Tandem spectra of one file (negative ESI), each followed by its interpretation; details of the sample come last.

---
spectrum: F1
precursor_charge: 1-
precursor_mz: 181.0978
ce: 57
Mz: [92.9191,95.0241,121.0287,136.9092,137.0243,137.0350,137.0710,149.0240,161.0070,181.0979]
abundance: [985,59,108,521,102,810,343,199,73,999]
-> C9H13N2O2-; most likely C9H14N2O2 as [M-H]-. No structure assigned. Retention time: 0.5 min.

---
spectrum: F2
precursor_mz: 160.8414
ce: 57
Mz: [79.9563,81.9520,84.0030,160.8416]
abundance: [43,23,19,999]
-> Reads as inorganic or metal-containing ion. Retention time: 0.5 min.

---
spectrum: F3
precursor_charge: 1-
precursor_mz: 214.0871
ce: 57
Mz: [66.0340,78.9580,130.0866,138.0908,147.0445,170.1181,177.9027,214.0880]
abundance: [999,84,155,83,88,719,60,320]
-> [M-H]- of C13H13NO2, probably 3-phenyl-2-pyrrolylpropanoic acid, O=C(O)C(Cc1ccccc1)n1cccc1. Retention time: 0.5 min.
Structure candidates for C13H13NO2 [M-H]-, most likely first: 3-phenyl-2-pyrrolylpropanoic acid, O=C(O)C(Cc1ccccc1)n1cccc1, p=0.79; other, p=0.21
Assigned peaks: 66.0340 C4H4N- (*n1cccc1); 147.0445 C9H7O2- (*C(Cc1ccccc1)C(=O)O); 214.0880 C13H12NO2- precursor

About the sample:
MS platform: Thermo Q Exactive HF hybrid Orbitrap
Preparation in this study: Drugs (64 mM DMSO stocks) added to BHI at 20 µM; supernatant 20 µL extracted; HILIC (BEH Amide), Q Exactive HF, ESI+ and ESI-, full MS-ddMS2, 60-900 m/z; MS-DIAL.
This injection: dose: 20 µM; treatment: Rizatriptanbenzoate; material: bacterial growth medium; medium: Brain Heart Infusion; run type: medium control
Dataset: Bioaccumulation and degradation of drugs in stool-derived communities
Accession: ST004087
